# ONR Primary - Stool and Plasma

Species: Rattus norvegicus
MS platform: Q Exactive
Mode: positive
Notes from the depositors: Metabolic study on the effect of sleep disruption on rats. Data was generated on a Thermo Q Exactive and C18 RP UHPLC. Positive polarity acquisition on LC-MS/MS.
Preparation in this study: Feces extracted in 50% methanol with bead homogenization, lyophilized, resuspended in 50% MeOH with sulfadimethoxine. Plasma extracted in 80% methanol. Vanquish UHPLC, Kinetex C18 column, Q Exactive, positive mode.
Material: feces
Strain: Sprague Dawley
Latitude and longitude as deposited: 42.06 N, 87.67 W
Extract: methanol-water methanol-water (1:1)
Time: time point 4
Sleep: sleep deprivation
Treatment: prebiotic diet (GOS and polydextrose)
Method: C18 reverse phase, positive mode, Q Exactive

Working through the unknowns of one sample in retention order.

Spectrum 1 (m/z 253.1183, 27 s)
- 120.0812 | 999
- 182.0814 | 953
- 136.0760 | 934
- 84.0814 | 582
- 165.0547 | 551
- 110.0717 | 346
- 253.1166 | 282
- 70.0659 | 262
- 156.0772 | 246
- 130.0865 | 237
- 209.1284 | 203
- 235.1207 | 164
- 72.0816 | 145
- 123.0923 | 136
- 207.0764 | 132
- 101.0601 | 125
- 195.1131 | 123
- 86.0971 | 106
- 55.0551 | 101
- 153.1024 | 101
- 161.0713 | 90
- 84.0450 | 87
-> Likely formula C12H16N2O4 ([M+H]+, ion C12H17N2O4+).
Ranked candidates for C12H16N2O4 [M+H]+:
- CC(N)C(=O)NC(Cc1ccc(O)cc1)C(=O)O, p=0.30
- H-Beta-Ala-Tyr-OH, NCCC(=O)NC(Cc1ccc(O)cc1)C(=O)O, p=0.09
- CNCC(=O)NC(Cc1ccc(O)cc1)C(=O)O, p=0.06
- other, p=0.55
Peak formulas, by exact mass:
- m/z 55.0551 C4H7+
- m/z 70.0659 C4H8N+
- m/z 72.0816 C4H10N+
- m/z 84.0450 C4H6NO+
- m/z 84.0814 C5H10N+
- m/z 86.0971 C5H12N+
- m/z 101.0601 C5H9O2+
- m/z 120.0812 C8H10N+
- m/z 123.0923 C7H11N2+
- m/z 130.0865 C6H12NO2+
- m/z 136.0760 C8H10NO+
- m/z 153.1024 C8H13N2O+
- m/z 161.0713 C9H9N2O+ (C3H8O3 lost)
- m/z 165.0547 C9H9O3+ (C3H8N2O lost)
- m/z 182.0814 C9H12NO3+ (C3H5NO lost)
- m/z 195.1131 C10H15N2O2+ (C2H2O2 lost)
- m/z 207.0764 C10H11N2O3+ (C2H6O lost)
- m/z 209.1284 C11H17N2O2+ (CO2 lost)
- m/z 253.1166 precursor

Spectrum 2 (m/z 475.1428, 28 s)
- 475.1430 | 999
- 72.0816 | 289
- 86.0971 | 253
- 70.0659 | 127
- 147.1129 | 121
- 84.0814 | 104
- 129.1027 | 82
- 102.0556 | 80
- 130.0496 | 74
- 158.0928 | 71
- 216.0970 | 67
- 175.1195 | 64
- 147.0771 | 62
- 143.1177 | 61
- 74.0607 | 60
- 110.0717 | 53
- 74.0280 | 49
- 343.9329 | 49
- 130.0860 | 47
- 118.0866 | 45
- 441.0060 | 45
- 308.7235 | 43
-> Small ions: 158.0928 C6H12N3O2+, 147.1129 C6H15N2O2+, 147.0771 C5H11N2O3+, 130.0496 C5H8NO3+, 129.1027 C6H13N2O+, 118.0866 C5H12NO2+, 110.0717 C5H8N3+, 102.0556 C4H8NO2+, 86.0971 C5H12N+, 84.0814 C5H10N+, 74.0607 C3H8NO+. Often a marker: 110.0717 (histidine immonium), 86.0971 (leucine or isoleucine immonium), 84.0814 (lysine or pipecolate immonium); isomers are possible.

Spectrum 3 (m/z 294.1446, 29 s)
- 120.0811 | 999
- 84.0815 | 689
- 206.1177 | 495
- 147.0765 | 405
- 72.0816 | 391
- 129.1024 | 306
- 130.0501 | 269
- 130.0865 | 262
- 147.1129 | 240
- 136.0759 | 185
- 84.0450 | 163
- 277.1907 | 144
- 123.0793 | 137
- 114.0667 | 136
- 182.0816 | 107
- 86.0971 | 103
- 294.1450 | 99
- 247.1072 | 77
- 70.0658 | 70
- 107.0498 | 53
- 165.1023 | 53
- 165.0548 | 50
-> Likely Phe-Gln, NC(=O)CCC(NC(=O)C(N)Cc1ccccc1)C(=O)O or a close isomer (C14H19N3O4, [M+H]+). Class: Carboxylic acids and derivatives.
Ranked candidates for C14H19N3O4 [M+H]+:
- Phe-Gln, NC(=O)CCC(NC(=O)C(N)Cc1ccccc1)C(=O)O, p=0.39
- other, p=0.61
Peak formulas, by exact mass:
- m/z 70.0658 C4H8N+
- m/z 72.0816 C4H10N+
- m/z 84.0450 C4H6NO+
- m/z 84.0815 C5H10N+
- m/z 86.0971 C5H12N+
- m/z 107.0498 C7H7O+
- m/z 114.0667 C4H8N3O+
- m/z 120.0811 C8H10N+
- m/z 123.0793 C6H9N3+•
- m/z 129.1024 C6H13N2O+
- m/z 130.0501 C5H8NO3+
- m/z 130.0865 C6H12NO2+
- m/z 136.0759 C8H10NO+
- m/z 147.0765 C5H11N2O3+
- m/z 147.1129 C6H15N2O2+
- m/z 165.0548 C9H9O3+
- m/z 165.1023 C9H13N2O+
- m/z 182.0816 C9H12NO3+
- m/z 206.1177 C12H16NO2+ (C2H4N2O2 lost)
- m/z 294.1450 precursor
